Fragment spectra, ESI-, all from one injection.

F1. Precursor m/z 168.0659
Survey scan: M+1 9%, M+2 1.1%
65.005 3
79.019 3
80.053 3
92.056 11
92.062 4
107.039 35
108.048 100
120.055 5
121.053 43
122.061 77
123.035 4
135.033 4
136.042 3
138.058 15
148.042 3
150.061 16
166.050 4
Best ion formula, uncertain: C8H10NO3-. This ion alone may not settle the call. Much of the strong signal is not assigned to this ion. Retention 101 s.

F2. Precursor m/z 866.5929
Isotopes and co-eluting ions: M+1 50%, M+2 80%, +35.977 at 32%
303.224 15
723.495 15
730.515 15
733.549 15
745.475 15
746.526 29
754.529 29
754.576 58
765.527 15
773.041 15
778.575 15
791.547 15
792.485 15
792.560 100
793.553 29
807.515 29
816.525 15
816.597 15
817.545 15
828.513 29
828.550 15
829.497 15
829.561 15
Mass differences fit C3H9N to 807.515. Best ion formula, uncertain: C48H85NO10P-. Retention 101 s.

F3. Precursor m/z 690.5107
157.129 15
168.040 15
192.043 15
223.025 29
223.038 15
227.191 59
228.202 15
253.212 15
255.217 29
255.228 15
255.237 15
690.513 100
Composition C37H73NO8P-; not identified further. Retention 102 s.

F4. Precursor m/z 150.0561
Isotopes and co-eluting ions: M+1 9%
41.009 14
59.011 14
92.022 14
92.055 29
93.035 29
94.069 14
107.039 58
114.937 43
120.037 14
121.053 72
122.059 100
C8H8NO2-; most likely C8H9NO2 as [M-H]-. No structure assigned. Retention 103 s.

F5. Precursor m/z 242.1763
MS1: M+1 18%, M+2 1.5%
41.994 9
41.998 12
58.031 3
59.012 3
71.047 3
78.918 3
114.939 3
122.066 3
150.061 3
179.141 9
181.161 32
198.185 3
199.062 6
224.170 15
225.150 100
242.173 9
Mass differences fit NH3 to 225.150. C13H24NO3-; most likely C13H25NO3 as [M-H]-. No structure assigned. Likely class: Fatty Acyls. A better scan would help confirm this. (p = 0.92). Retention 103 s.
Ranked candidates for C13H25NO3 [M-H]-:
13-amino-13-oxotridecanoic acid, NC(=O)CCCCCCCCCCCC(=O)O (in silico): 0.14
other: 0.86

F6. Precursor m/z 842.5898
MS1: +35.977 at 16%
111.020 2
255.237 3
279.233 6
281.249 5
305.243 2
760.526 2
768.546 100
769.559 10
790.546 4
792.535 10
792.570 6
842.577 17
Composition C46H85NO10P-; not identified further. Much of the strong signal is not assigned to this ion. Retention 104 s.

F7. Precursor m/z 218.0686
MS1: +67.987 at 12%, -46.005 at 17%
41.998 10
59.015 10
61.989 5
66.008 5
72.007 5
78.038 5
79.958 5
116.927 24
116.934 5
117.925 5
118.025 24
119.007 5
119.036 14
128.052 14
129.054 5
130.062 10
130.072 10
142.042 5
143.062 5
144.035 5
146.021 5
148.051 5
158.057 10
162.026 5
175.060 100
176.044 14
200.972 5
Best ion formula, uncertain: C9H8N5O2-. A better scan would help confirm this. Much of the strong signal is not assigned to this ion. Retention 107 s.

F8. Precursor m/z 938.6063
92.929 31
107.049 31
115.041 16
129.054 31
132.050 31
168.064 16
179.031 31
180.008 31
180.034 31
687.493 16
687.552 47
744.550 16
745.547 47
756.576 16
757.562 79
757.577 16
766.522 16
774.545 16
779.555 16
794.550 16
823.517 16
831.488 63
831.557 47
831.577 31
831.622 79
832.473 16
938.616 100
Best ion formula, uncertain: C51H89NO12P-. This ion alone may not settle the call. (p = 0.57). Retention 109 s.

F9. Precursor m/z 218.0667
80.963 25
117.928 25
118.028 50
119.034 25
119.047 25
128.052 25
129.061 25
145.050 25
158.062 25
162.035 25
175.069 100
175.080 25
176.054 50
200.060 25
Best ion formula, uncertain: C9H8N5O2-. A better scan would help confirm this. Much of the strong signal is not assigned to this ion. Retention 110 s.

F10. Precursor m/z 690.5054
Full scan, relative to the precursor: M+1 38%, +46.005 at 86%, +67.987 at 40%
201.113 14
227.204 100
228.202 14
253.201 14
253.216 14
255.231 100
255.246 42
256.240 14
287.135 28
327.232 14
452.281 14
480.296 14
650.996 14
Composition C37H73NO8P-; not identified further. Retention 110 s.

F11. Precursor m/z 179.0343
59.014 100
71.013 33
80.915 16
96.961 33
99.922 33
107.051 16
Best ion formula, uncertain: C9H7O4-. (p = 0.74). Retention 111 s.
Ranked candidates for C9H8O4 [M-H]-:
4-(2,5-dioxocyclopent-3-en-1-yl)-2-oxobutanal, O=CC(=O)CCC1C(=O)C=CC1=O: 0.27
2-(6-oxo-4,5-dihydrocyclopenta[b]furan-4-yl)acetic acid, O=C(O)CC1CC(=O)c2occc21: 0.09
other: 0.64

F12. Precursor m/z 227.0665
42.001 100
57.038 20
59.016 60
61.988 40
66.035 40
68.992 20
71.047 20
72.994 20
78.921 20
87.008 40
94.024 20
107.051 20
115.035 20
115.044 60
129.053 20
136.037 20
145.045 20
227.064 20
Composition C9H11N2O5-; not identified further. A better scan would help confirm this. Much of the strong signal is not assigned to this ion. The spectrum may be mixed. Retention 111 s.

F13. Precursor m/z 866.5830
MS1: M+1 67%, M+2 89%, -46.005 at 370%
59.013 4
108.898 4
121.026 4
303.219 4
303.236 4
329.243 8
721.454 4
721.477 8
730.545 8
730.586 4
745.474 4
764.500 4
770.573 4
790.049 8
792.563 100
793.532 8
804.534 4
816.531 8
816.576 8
Best ion formula, uncertain: C48H83NO10P-. What was isolated is the M+2 isotope of that ion. Retention 111 s.

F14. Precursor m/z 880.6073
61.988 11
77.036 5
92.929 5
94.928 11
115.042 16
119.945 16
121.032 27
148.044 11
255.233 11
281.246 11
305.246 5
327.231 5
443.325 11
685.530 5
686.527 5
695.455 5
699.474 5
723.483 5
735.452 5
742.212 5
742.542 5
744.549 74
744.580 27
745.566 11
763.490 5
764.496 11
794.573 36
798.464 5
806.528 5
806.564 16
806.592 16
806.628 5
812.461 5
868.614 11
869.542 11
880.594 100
Best ion formula, uncertain: C49H87NO10P-. Likely class: Glycerophospholipids. (p = 0.52). Retention 111 s.

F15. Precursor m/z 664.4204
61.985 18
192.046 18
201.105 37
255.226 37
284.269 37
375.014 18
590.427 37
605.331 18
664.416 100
Best ion formula, uncertain: C33H63NO10P-. The spectrum may be mixed. Retention 112 s.

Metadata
Organism: Homo sapiens
Acquired on: ABI Sciex 6600 TripleTOF
Genotype: circLARP2 knockout
Strain: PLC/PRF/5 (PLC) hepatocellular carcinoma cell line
Material: Cultured cells
Sample: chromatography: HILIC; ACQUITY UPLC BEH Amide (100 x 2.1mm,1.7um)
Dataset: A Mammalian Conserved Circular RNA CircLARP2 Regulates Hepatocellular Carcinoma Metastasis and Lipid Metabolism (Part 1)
